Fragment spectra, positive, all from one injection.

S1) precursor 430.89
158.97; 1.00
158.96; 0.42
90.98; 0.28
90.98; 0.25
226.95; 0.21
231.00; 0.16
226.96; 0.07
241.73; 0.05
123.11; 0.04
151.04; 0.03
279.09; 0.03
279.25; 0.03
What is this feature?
Reads as inorganic or metal-containing ion. (p = 0.80). RT 990 s.

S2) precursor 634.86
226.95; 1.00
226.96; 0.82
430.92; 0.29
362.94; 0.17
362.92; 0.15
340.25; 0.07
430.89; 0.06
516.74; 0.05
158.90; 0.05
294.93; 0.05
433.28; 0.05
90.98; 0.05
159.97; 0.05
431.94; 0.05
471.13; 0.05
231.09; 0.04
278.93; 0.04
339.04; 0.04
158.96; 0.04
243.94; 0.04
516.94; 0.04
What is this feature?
Reads as inorganic or metal-containing ion. (p = 0.80). RT 990 s.

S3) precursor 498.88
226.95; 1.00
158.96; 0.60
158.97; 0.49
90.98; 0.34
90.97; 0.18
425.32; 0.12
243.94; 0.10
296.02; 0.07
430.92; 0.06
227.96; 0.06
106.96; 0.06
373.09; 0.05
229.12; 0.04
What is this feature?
Reads as inorganic or metal-containing ion. (p = 0.80). RT 990 s.

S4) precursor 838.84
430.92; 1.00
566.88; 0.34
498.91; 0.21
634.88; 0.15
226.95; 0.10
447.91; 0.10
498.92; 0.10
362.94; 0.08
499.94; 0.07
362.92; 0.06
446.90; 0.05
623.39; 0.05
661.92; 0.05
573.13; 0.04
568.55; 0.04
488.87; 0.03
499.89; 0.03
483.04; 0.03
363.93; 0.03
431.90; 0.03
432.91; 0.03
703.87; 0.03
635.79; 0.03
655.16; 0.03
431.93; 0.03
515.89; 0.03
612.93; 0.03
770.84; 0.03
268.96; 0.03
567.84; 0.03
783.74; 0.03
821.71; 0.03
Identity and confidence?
Likely salt cluster ion: C12H8O20F6Na11+. (p = 0.92). RT 992 s.

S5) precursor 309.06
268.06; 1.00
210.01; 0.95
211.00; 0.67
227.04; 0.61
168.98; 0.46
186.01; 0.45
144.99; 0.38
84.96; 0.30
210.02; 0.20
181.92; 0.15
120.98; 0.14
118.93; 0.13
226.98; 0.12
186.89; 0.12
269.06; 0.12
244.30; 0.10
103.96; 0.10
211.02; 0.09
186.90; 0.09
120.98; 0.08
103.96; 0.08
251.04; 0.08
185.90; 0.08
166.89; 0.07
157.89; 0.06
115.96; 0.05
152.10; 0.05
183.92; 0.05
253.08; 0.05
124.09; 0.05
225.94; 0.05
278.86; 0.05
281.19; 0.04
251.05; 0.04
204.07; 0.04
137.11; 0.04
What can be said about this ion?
Reads as inorganic or metal-containing ion. This scan alone may not settle the call. (p = 0.78). RT 993 s.

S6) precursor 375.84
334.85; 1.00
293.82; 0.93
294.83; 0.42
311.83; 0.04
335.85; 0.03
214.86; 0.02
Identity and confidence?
Reads as inorganic or metal-containing ion. (p = 0.80). RT 994 s.

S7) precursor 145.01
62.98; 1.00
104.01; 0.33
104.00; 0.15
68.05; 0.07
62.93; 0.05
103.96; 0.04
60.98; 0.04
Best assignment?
Reads as inorganic or metal-containing ion. (p = 0.80). RT 1003 s.

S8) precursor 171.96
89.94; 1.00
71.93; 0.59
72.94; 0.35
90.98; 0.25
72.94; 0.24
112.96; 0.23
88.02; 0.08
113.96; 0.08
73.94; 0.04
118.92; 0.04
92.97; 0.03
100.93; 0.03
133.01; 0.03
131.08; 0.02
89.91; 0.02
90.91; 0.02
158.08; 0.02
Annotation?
Reads as inorganic or metal-containing ion. (p = 0.80). RT 1004 s.

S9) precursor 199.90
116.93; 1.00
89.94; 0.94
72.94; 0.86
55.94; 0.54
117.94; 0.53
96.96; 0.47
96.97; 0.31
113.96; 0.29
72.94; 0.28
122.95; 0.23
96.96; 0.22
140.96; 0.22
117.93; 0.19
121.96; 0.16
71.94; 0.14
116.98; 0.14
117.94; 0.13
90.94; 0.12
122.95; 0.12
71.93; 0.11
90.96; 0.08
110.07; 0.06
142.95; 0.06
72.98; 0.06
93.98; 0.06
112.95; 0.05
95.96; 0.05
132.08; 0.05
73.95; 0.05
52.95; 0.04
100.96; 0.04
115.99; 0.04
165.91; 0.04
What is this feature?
Reads as inorganic or metal-containing ion. (p = 0.80). RT 1005 s.

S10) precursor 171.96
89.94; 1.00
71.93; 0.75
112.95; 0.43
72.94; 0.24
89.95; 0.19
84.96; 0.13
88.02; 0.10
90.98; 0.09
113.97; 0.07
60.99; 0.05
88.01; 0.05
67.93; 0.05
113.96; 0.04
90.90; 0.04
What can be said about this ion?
Reads as inorganic or metal-containing ion. (p = 0.80). RT 1021 s.

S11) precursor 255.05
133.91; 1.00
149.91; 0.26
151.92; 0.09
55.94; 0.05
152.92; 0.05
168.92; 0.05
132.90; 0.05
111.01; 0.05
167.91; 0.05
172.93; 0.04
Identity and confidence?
Reads as inorganic or metal-containing ion. (p = 0.65). RT 1029 s.

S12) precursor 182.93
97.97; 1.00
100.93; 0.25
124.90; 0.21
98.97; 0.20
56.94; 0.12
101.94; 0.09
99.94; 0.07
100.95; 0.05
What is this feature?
Reads as inorganic or metal-containing ion. (p = 0.80). RT 1032 s.

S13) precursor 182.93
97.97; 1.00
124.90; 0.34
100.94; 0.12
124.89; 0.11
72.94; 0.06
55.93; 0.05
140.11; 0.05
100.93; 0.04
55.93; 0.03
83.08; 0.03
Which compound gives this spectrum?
Reads as inorganic or metal-containing ion. (p = 0.80). RT 1049 s.

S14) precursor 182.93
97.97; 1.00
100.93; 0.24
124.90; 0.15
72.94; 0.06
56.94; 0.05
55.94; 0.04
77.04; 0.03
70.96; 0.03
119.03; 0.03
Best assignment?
Reads as inorganic or metal-containing ion. (p = 0.80). RT 1049 s.

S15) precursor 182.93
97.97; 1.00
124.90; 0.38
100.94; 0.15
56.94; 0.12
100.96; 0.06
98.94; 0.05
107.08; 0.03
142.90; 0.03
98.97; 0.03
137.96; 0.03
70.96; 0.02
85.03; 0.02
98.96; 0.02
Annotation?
Reads as inorganic or metal-containing ion. (p = 0.80). RT 1065 s.

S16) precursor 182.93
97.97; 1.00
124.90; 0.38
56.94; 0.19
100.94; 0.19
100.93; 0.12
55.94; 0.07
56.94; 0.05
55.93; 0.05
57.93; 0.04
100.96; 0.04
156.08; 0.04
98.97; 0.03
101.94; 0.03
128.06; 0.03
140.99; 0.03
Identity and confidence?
Reads as inorganic or metal-containing ion. (p = 0.80). RT 1066 s.

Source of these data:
Source given for the study: cover crops
Preparation in this study: Root exudates analyzed by UPLC coupled to Xevo G2-XS Q-TOF mass spectrometer in fast DDA mode.
Study design: Root exudates of about 19 cover crop species were profiled by untapped LC-MS/MS in data-dependent acquisition mode. Each species has about three replicates, alongside pooled QC and blank samples. The design supports comparing exudate profiles between species.
Material: root exudate
Data set: CoverCrop RootExudates LCMS/MS DDA
